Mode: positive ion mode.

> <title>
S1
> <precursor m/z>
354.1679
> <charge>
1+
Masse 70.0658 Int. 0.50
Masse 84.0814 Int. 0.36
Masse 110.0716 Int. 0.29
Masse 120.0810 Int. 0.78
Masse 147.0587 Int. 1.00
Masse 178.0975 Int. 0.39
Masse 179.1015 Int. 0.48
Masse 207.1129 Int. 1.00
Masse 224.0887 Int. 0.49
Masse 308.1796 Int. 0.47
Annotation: Low-mass fragments fit 120.0810 C8H10N+, 110.0716 C5H8N3+, 84.0814 C5H10N+. Often a marker: 120.0810 (phenylalanine immonium), 110.0716 (histidine immonium), 84.0814 (lysine or pipecolate immonium); isomers are possible. Retention time: 6.9 min.

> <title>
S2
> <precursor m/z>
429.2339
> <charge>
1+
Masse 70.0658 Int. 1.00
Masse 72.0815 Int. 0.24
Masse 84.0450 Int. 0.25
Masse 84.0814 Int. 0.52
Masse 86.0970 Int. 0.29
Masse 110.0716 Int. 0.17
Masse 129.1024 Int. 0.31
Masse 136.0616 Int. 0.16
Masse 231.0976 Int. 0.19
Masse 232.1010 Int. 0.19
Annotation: Low-mass fragments fit 136.0616 C5H6N5+, 129.1024 C6H13N2O+, 110.0716 C5H8N3+, 86.0970 C5H12N+, 84.0814 C5H10N+, 84.0450 C4H6NO+. Often a marker: 136.0616 (protonated adenine), 110.0716 (histidine immonium), 86.0970 (leucine or isoleucine immonium); isomers are possible. Retention time: 7.2 min.

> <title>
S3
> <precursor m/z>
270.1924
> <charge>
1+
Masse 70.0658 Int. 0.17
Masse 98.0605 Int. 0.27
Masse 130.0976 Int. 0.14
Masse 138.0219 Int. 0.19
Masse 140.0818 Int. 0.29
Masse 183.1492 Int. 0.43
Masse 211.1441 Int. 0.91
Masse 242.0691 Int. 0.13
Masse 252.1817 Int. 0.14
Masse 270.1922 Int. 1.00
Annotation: Losses from the precursor: H2O to 252.1817. Tentatively cyclo(L-Leu-Arg), CC(C)CC1NC(=O)C(CCCNC(=N)N)NC1=O or a related isomer (C12H23N5O2, [M+H]+). Likely class: Carboxylic acids and derivatives. Retention time: 6.6 min.
Ranked candidates for C12H23N5O2 [M+H]+: cyclo(L-Leu-Arg), CC(C)CC1NC(=O)C(CCCNC(=N)N)NC1=O (0.44); CCC(C)C1NC(=O)C(CCCNC(=N)N)NC1=O (in silico) (0.07); other (0.49)

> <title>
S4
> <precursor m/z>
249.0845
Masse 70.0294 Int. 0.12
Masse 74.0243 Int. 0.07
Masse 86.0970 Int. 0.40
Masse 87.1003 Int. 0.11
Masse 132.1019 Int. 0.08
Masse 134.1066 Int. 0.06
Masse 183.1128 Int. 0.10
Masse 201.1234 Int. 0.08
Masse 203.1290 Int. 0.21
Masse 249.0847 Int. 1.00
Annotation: Best ion formula, uncertain: C10H14N2NaO4+. Likely class: Carboxylic acids and derivatives. Retention time: 7.1 min.

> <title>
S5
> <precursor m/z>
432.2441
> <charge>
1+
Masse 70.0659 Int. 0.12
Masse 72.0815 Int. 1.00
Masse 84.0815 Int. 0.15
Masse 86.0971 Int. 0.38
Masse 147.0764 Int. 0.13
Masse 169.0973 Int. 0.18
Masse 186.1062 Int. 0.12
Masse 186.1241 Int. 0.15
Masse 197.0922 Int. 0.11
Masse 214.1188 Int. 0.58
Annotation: Low-mass fragments fit 169.0973 C8H13N2O2+, 147.0764 C5H11N2O3+. Retention time: 6.6 min.

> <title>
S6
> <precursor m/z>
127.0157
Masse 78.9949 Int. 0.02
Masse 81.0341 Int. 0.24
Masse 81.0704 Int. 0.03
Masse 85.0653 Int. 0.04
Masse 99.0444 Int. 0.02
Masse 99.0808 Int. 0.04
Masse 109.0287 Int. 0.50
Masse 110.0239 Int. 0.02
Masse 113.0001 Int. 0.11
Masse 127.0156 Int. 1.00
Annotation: Ion formula C2H8O4P+; adduct and structure open. Retention time: 6.4 min.

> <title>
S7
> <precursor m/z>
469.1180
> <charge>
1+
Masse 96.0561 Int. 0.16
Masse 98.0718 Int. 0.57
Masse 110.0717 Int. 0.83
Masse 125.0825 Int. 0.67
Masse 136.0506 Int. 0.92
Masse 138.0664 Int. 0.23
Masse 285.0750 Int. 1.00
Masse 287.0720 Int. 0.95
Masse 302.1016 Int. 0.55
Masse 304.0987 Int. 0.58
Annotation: Low-mass fragments fit 138.0664 C6H8N3O+, 125.0825 C5H9N4+, 110.0717 C5H8N3+, 98.0718 C4H8N3+, 96.0561 C4H6N3+. Often a marker: 110.0717 (histidine immonium); isomers are possible. Formula candidates: C17H16F3N8O5+ (94% of fragment height); C20H15F2N8O4+ (91% of fragment height). Retention time: 6.7 min.

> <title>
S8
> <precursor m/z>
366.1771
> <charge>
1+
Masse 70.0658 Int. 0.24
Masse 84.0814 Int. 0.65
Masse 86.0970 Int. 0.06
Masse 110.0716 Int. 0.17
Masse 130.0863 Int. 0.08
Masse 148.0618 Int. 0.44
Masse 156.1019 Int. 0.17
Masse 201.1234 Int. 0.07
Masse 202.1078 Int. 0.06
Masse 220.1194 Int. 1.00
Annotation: Losses from the precursor: C6H10O4 to 220.1194. Low-mass fragments fit 156.1019 C8H14NO2+, 148.0618 C6H6N5+, 130.0863 C6H12NO2+, 110.0716 C5H8N3+, 86.0970 C5H12N+, 84.0814 C5H10N+. Often a marker: 110.0716 (histidine immonium), 84.0814 (lysine or pipecolate immonium); isomers are possible. Formula candidates: C16H24N5O5+ (87% of fragment height). Retention time: 6.6 min.

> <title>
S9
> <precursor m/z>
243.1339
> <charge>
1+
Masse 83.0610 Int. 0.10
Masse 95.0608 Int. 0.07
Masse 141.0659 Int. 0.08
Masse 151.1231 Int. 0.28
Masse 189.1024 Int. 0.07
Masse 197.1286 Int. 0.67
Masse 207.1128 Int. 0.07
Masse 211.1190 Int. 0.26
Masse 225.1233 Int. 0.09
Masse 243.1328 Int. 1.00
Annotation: Losses from the precursor: H2O to 225.1233, 2 H2O to 207.1128, CH2O2 to 197.1286, 3 H2O to 189.1024. Low-mass fragments fit 151.1231 C9H15N2+, 141.0659 C6H9N2O2+, 95.0608 C5H7N2+, 83.0610 C4H7N2+. Retention time: 6.9 min.

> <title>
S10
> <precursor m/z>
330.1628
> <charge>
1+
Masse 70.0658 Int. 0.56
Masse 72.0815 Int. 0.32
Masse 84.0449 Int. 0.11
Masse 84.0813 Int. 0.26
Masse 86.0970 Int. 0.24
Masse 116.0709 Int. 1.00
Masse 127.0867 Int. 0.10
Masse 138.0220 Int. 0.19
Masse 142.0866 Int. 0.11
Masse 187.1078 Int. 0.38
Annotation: Low-mass fragments fit 142.0866 C7H12NO2+, 127.0867 C6H11N2O+, 116.0709 C5H10NO2+, 86.0970 C5H12N+, 84.0813 C5H10N+, 84.0449 C4H6NO+. Often a marker: 86.0970 (leucine or isoleucine immonium), 84.0813 (lysine or pipecolate immonium); isomers are possible. Retention time: 6.8 min.

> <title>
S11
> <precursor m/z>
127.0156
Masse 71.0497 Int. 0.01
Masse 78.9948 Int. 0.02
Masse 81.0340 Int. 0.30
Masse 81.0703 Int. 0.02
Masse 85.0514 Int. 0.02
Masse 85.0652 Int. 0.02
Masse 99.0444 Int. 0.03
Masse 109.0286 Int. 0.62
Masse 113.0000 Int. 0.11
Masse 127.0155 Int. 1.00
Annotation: Ion formula C2H8O4P+; adduct and structure open. Retention time: 6.8 min.

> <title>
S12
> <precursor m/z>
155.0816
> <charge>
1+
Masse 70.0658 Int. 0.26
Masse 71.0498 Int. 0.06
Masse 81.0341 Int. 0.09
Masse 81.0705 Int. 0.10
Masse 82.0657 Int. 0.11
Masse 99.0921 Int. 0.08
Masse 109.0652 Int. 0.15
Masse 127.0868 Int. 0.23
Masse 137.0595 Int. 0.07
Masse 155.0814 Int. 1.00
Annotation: Losses from the precursor: CO to 127.0868. Tentatively Cyclo-prolylglycine, O=C1NCC(=O)N2CCCC12 or a related isomer (C7H10N2O2, [M+H]+). Retention time: 6.4 min.
Ranked candidates for C7H10N2O2 [M+H]+: Cyclo-prolylglycine, O=C1NCC(=O)N2CCCC12 (0.61); 3-propylidenepiperazine-2,5-dione, CCC=C1NC(=O)CNC1=O (0.20); 3-propan-2-ylidenepiperazine-2,5-dione, CC(C)=C1NC(=O)CNC1=O (0.07); other (0.12)

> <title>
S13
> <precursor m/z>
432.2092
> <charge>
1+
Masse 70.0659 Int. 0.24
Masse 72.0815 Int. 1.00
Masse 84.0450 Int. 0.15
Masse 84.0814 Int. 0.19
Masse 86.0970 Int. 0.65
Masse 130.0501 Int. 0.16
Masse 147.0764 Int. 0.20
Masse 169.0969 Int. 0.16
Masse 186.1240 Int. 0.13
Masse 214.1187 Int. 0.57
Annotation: Ion C17H30N5O8+, likely [M+H]+ of C17H29N5O8; structure open. This scan alone may not settle the call. Retention time: 6.5 min.

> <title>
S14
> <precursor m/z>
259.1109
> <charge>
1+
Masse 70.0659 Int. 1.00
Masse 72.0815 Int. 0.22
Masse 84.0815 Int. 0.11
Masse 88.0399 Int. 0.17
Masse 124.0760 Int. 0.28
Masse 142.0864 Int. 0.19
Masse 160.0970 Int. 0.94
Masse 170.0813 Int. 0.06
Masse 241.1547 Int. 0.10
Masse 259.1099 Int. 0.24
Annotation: Ion C11H19N2O3S+, likely [M+H]+ of C11H18N2O3S; structure open. Likely class: Carboxylic acids and derivatives. Retention time: 6.6 min.
Ranked candidates for C11H18N2O3S [M+H]+: C=CCSCC(NC(=O)C1CCCN1)C(=O)O (in silico) (0.19); other (0.81)

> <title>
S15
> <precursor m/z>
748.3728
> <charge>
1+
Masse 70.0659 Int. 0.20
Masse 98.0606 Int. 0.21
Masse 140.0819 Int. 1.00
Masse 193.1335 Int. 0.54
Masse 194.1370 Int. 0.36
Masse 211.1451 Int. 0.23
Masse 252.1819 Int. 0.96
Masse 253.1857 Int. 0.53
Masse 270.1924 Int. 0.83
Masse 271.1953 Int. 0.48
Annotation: Low-mass fragments fit 140.0819 C6H10N3O+, 98.0606 C5H8NO+. Formula candidates: C38H48F2N9O5+ (83% of fragment height). If right, neutral C38H47F2N9O5, [M+H]+. Retention time: 7.0 min.

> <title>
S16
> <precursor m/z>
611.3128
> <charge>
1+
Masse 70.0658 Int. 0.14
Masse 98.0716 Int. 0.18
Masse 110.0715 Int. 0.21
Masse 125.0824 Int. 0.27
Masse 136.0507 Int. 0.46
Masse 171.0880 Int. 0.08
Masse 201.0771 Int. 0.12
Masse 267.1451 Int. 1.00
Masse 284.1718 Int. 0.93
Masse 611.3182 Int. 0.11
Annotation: Low-mass fragments fit 171.0880 C6H11N4O2+, 125.0824 C5H9N4+, 110.0715 C5H8N3+, 98.0716 C4H8N3+. Often a marker: 110.0715 (histidine immonium); isomers are possible. Retention time: 6.3 min.

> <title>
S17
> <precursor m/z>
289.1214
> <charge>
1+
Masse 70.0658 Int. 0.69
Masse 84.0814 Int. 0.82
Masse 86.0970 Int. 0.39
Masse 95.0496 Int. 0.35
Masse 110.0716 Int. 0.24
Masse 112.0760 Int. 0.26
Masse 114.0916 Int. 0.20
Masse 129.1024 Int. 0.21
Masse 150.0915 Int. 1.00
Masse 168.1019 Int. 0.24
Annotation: Low-mass fragments fit 150.0915 C9H12NO+, 129.1024 C6H13N2O+, 114.0916 C6H12NO+, 112.0760 C6H10NO+, 110.0716 C5H8N3+, 95.0496 C6H7O+, 86.0970 C5H12N+, 84.0814 C5H10N+. Often a marker: 110.0716 (histidine immonium), 86.0970 (leucine or isoleucine immonium), 84.0814 (lysine or pipecolate immonium); isomers are possible. Retention time: 7.2 min.

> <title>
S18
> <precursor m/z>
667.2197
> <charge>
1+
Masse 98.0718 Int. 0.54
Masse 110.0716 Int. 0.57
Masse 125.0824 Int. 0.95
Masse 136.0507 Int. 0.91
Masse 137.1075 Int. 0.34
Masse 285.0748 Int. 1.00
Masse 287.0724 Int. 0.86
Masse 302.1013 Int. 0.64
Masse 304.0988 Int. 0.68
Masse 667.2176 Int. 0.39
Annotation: Low-mass fragments fit 137.1075 C8H13N2+, 125.0824 C5H9N4+, 110.0716 C5H8N3+, 98.0718 C4H8N3+. Often a marker: 110.0716 (histidine immonium); isomers are possible. Retention time: 6.6 min.

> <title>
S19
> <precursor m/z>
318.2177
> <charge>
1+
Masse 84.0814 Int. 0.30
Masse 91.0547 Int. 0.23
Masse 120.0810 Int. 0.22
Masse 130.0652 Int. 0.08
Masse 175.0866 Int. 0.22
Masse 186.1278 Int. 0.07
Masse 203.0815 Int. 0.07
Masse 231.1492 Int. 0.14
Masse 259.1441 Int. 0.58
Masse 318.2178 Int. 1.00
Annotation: Losses from the precursor: C3H9N to 259.1441. Low-mass fragments fit 130.0652 C9H8N+, 120.0810 C8H10N+, 91.0547 C7H7+, 84.0814 C5H10N+. Often a marker: 120.0810 (phenylalanine immonium), 91.0547 (benzyl or tropylium), 84.0814 (lysine or pipecolate immonium); isomers are possible. Formula candidates: C18H28N3O2+ (88% of fragment height). If right, neutral C18H27N3O2, [M+H]+. Retention time: 6.7 min.

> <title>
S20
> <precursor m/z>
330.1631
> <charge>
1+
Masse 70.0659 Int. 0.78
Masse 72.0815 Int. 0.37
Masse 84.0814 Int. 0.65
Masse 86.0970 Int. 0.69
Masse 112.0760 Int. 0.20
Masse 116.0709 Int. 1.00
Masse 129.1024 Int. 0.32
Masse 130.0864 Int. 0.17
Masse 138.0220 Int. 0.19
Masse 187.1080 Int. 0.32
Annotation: Low-mass fragments fit 130.0864 C6H12NO2+, 129.1024 C6H13N2O+, 116.0709 C5H10NO2+, 112.0760 C6H10NO+, 86.0970 C5H12N+, 84.0814 C5H10N+. Often a marker: 86.0970 (leucine or isoleucine immonium), 84.0814 (lysine or pipecolate immonium); isomers are possible. Retention time: 6.2 min.

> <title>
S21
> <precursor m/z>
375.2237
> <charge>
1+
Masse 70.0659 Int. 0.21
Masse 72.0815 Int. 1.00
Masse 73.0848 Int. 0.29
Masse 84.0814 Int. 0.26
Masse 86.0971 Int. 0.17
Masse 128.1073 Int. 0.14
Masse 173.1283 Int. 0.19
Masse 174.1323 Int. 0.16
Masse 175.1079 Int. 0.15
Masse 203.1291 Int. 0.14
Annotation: Best ion formula, uncertain: C16H31N4O6+. The call may need more than this one scan. Retention time: 7.0 min.

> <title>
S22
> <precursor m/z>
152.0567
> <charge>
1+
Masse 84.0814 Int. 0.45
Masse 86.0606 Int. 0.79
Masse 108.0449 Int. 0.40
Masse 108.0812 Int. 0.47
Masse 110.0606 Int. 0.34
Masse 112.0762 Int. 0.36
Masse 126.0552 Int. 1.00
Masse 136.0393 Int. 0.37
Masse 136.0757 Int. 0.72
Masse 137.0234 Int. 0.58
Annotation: Ion formula C5H6N5O+; adduct and structure open. This scan alone may not settle the call. Much of the strong signal is not assigned to this ion. Retention time: 6.8 min.

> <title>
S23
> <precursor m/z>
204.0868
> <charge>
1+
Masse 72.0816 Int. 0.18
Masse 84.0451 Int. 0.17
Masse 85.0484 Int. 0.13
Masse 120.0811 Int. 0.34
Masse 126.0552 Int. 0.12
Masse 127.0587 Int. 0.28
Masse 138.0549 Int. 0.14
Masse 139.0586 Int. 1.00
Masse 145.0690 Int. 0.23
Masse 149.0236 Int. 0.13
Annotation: Ion formula C8H14NO5+; adduct and structure open. Retention time: 6.4 min.

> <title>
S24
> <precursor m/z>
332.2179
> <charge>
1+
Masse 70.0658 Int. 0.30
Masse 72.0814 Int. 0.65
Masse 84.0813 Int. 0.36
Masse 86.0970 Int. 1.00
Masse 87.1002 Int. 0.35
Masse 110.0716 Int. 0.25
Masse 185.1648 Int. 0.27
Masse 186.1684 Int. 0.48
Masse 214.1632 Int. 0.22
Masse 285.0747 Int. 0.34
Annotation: Ion C15H30N3O5+, likely [M+H]+ of C15H29N3O5; structure open. Retention time: 7.2 min.
Ranked candidates for C15H29N3O5 [M+H]+: Leu-Val-Thr, CC(C)CC(N)C(=O)NC(C(=O)NC(C(=O)O)C(C)O)C(C)C (0.14); Leu-Thr-Val, CC(C)CC(N)C(=O)NC(C(=O)NC(C(=O)O)C(C)C)C(C)O (0.11); Ile-Val-Thr, CCC(C)C(N)C(=O)NC(C(=O)NC(C(=O)O)C(C)O)C(C)C (0.05); Val-Ile-Thr, CCC(C)C(NC(=O)C(N)C(C)C)C(=O)NC(C(=O)O)C(C)O (0.05); CC(C)CC(N)C(=O)NC(C(=O)NC(CCO)C(=O)O)C(C)C (in silico) (0.03); other (0.62)

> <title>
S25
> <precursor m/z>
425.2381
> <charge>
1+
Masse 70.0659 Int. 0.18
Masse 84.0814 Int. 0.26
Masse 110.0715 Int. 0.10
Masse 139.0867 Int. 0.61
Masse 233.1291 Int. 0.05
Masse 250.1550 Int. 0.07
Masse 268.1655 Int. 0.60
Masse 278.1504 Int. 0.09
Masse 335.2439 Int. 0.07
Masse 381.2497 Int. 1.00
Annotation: Losses from the precursor: CO2 to 381.2497. Ion C20H33N4O6+, likely [M+H]+ of C20H32N4O6; structure open. Retention time: 6.6 min.

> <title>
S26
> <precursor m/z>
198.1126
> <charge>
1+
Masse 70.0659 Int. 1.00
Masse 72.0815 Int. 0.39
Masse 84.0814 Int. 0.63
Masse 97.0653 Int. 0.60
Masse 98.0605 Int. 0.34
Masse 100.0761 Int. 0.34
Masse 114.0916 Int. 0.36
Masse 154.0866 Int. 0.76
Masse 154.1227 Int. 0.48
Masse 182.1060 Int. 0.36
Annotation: Losses from the precursor: CO2 to 154.1227. Ion C10H16NO3+, likely [M+H]+ of C10H15NO3; structure open. Retention time: 6.6 min.

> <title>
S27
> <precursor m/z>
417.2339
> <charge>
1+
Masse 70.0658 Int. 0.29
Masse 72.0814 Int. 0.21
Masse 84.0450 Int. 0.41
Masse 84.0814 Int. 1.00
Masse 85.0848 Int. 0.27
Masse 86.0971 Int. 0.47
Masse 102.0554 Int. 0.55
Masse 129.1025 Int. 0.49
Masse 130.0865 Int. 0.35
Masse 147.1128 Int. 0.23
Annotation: Best ion formula, uncertain: C18H33N4O7+. The call may need more than this one scan. Retention time: 6.6 min.

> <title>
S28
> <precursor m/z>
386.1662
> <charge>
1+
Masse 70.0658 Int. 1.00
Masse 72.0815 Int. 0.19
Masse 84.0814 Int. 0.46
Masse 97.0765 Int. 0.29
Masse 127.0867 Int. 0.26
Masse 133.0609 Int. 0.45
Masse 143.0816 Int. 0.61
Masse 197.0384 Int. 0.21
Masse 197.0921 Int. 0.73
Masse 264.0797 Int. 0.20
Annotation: Low-mass fragments fit 143.0816 C6H11N2O2+, 127.0867 C6H11N2O+, 97.0765 C5H9N2+, 84.0814 C5H10N+. Often a marker: 84.0814 (lysine or pipecolate immonium); isomers are possible. Retention time: 6.7 min.

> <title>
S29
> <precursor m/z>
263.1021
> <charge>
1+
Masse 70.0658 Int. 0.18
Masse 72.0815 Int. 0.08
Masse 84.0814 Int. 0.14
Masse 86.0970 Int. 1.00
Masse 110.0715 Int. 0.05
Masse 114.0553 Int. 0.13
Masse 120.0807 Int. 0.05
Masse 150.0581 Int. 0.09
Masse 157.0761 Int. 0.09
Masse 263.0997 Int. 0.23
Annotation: Low-mass fragments fit 157.0761 C10H9N2+, 120.0807 C8H10N+, 114.0553 C5H8NO2+, 86.0970 C5H12N+, 84.0814 C5H10N+. Often a marker: 86.0970 (leucine or isoleucine immonium); isomers are possible. Formula candidates: C13H15N2O4+ (65% of fragment height). If right, neutral C13H14N2O4, [M+H]+. Retention time: 6.6 min.

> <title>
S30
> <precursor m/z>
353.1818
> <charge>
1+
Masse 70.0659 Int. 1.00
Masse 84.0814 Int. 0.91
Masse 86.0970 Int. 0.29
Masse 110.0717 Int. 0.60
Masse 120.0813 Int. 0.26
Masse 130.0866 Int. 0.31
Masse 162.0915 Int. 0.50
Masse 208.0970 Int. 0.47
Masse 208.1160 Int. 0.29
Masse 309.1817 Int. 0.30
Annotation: Ion C16H25N4O5+, likely [M+H]+ of C16H24N4O5; structure open. Likely class: Carboxylic acids and derivatives. This scan alone may not settle the call. Retention time: 7.0 min.

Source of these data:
Species: Streptomyces cattleya
Acquired on: Q Exactive
Medium: R5A
Genotype: wild type
Extract: methanol
Study: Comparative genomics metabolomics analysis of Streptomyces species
